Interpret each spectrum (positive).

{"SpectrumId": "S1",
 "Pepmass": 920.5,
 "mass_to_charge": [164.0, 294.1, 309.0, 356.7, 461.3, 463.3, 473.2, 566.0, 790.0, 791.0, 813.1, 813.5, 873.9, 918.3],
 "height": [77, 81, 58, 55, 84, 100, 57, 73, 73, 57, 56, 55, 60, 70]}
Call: [M+Na]+ of C45H71NO17; best candidate, uncertain: midecamycin acetate, CCC(=O)OC1CC(=O)OC(C)CC=CC=CC(OC(C)=O)C(C)CC(CC=O)C(OC2OC(C)C(OC3CC(C)(OC(C)=O)C(OC(=O)CC)C(C)O3)C(N(C)C)C2O)C1OC. RT = 13.7 min

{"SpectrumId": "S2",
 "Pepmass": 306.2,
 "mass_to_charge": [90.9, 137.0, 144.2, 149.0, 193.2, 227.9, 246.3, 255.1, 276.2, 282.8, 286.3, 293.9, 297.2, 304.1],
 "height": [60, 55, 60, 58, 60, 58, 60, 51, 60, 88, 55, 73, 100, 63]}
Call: Ion formula probably C18H28NO3+. This scan alone may not settle the call. RT = 15.4 min

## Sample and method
Species named by the depositors: Microbial and fungal isolates from lichen
Acquired on: maXis
Material: agar culture extract
Project: Lichen isolates
